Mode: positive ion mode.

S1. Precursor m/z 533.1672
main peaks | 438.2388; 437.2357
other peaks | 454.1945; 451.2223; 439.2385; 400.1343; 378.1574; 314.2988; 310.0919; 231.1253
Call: Tentative composition C18H38KO13S+. Another ion of the same compound would help confirm this. Much of the strong signal is not assigned to this ion. tR 2.4 min.

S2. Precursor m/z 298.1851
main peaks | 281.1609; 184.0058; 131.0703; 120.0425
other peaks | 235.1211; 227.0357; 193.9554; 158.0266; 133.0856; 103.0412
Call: Not annotated. tR 2.7 min.

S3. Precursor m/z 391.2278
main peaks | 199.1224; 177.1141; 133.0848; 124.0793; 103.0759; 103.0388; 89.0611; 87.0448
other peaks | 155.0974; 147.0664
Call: Reads as magnesium adduct ion (MgC14H36N2O7Na+). tR 3.2 min.

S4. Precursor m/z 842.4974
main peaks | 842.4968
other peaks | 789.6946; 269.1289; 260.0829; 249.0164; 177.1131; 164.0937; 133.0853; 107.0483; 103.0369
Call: Tentative composition C36H76NO20+. Another ion of the same compound would help confirm this. tR 3.3 min.

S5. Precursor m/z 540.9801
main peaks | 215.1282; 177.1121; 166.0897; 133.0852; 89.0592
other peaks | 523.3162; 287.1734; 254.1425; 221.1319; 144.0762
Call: Fragments with one fitting formula: 144.0762 C5H10N3O2+, 89.0592 C4H9O2+. tR 3.8 min.

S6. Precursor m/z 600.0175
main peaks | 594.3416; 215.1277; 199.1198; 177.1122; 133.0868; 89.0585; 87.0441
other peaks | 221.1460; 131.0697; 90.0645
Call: Fragments with one fitting formula: 89.0585 C4H9O2+, 87.0441 C4H7O2+. tR 3.9 min.

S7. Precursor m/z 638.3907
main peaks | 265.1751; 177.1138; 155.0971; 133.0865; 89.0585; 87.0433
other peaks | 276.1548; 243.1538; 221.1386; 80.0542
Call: Fragments with one fitting formula: 133.0865 C6H13O3+, 89.0585 C4H9O2+, 87.0433 C4H7O2+. tR 4.0 min.

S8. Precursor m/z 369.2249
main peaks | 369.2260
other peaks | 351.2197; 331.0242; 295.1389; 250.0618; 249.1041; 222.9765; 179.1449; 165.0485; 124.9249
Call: Tentative composition C18H34NaO6+. Another ion of the same compound would help confirm this. tR 4.0 min.

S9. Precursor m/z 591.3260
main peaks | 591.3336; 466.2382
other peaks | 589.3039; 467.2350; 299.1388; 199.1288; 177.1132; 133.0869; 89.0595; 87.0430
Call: Fragments with one fitting formula: 89.0595 C4H9O2+, 87.0430 C4H7O2+. tR 4.1 min.

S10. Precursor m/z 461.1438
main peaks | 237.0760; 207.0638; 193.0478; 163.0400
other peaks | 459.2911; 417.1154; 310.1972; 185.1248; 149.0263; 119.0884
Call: Tentative composition C23H25O10+. A better scan would help confirm this. tR 4.7 min.
Peak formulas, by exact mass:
  207.0638 C11H11O4+
  237.0760 C12H13O5+
  417.1154 C21H21O9+

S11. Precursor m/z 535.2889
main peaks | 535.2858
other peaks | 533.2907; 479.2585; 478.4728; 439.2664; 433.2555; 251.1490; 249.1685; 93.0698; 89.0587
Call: Fragments with one fitting formula: 93.0698 C7H9+, 89.0587 C4H9O2+. tR 5.0 min.

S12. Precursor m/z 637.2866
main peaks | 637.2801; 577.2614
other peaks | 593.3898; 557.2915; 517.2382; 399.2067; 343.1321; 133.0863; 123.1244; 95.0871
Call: Tentative composition C30H46NaO13+. A better scan would help confirm this. tR 5.2 min.

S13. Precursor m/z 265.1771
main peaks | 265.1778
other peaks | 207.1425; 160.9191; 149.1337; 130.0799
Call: Tentative composition C14H26NaO3+. Another ion of the same compound would help confirm this. tR 5.5 min.

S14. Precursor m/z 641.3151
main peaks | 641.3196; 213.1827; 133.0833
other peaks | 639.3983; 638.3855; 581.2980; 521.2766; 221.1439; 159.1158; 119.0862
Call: Fragments with one fitting formula: 159.1158 C12H15+, 119.0862 C9H11+. tR 5.9 min.

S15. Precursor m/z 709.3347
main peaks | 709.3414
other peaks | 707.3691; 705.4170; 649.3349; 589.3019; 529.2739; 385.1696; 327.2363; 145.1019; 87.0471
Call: Fragments with one fitting formula: 145.1019 C11H13+. tR 6.0 min.

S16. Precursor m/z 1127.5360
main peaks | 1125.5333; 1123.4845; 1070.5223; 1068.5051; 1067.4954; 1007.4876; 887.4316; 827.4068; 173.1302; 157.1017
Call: Fragments with one fitting formula: 157.1017 C12H13+. tR 6.5 min.

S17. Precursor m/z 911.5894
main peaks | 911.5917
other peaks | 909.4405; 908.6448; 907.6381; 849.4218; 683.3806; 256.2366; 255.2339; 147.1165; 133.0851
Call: Tentative composition C44H88NaO17+. tR 6.8 min.

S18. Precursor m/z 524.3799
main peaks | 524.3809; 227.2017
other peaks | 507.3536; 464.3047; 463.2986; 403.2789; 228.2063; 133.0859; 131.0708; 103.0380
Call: Tentative composition C26H54NO9+. A better scan would help confirm this. tR 7.0 min.

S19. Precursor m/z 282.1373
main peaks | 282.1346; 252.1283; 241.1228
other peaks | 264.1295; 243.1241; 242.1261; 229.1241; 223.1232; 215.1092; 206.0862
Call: Not annotated. tR 7.1 min.

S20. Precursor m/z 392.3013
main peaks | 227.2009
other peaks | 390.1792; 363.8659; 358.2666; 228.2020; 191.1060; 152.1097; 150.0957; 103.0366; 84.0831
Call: Tentative composition C20H42NO6+. Another ion of the same compound would help confirm this. tR 7.1 min.
Peak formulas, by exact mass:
  191.1060 C12H15O2+
  227.2009 C14H27O2+

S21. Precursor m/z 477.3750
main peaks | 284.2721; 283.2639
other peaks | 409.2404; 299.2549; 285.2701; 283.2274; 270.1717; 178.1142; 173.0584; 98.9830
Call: Tentatively CCCCCCCCCCCCCCCC(=O)OCCOCCOCCOCCOCCO or a related isomer (C26H52O7, [M+H]+). Likely class: Fatty Acyls. tR 7.5 min.
Structure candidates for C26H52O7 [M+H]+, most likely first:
  CCCCCCCCCCCCCCCC(=O)OCCOCCOCCOCCOCCO 0.65
  other 0.35
Peak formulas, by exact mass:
  283.2639 C18H35O2+

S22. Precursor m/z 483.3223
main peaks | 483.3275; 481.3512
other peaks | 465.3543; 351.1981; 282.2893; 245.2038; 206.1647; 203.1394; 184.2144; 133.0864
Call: Fragments with one fitting formula: 133.0864 C6H13O3+. tR 7.8 min.

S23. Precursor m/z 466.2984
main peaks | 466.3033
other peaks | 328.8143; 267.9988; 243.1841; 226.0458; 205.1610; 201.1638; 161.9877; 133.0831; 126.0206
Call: Tentative composition C26H44NO4S+. A better scan would help confirm this. tR 8.4 min.

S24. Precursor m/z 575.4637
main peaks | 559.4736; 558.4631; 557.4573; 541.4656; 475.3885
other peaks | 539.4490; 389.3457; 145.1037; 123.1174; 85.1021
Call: Tentative composition C36H63O5+. A better scan would help confirm this. tR 8.5 min.

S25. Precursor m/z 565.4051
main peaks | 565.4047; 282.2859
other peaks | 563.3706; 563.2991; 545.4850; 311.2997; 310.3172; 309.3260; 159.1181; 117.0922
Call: No confident match or formula. tR 8.5 min.

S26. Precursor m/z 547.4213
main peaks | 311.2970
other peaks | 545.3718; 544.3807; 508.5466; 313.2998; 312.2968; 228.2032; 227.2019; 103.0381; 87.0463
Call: Tentative composition C30H59O8+. A better scan would help confirm this. tR 8.6 min.

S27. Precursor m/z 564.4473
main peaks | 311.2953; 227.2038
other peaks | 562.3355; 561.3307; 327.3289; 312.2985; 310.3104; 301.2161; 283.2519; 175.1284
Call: Composition C30H62NO8+; not identified further. A better scan would help confirm this. tR 8.6 min.
Peak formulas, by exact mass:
  301.2161 C20H29O2+
  310.3104 C20H40NO+
  311.2953 C20H39O2+

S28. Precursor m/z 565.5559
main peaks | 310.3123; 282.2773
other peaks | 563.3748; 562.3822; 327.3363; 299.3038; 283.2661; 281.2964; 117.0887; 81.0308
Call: Unassigned. tR 8.9 min.

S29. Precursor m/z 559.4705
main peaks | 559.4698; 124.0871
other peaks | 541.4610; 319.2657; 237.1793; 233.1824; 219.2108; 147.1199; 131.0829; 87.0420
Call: Tentative composition C36H63O4+. A better scan would help confirm this. tR 9.0 min.

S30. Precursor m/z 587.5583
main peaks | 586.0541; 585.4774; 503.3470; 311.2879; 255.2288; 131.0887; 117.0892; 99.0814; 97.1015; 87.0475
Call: Fragments with one fitting formula: 97.1015 C7H13+. tR 9.0 min.

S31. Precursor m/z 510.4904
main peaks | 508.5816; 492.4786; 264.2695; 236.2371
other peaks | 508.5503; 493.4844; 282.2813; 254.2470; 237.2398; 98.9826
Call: C32H64NO3+; most likely C32H63NO3 as [M+H]+. No structure assigned. Likely class: Sphingolipids. tR 9.3 min.
Peak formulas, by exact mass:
  236.2371 C16H30N+
  254.2470 C16H32NO+
  264.2695 C18H34N+
  492.4786 C32H62NO2+

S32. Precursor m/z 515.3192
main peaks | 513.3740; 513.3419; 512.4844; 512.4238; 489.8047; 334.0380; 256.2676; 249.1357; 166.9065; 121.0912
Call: Tentative composition C27H47O9+. A better scan would help confirm this. tR 9.6 min.

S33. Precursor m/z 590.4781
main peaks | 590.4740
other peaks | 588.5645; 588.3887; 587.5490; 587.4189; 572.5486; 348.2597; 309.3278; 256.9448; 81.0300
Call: Tentative composition C36H64NO5+. A better scan would help confirm this. tR 9.7 min.

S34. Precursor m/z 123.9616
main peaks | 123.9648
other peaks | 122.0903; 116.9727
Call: Likely inorganic or metal-containing ion. A better scan would help confirm this. tR 10.4 min.

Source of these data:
Organism or sample type: Homo sapiens
MS platform: maXis
Study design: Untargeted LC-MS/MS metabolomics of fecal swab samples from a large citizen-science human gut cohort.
Material: feces
Clinical group: healthy
Extract: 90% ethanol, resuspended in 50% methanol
Data set: AmericanGut3K dataset
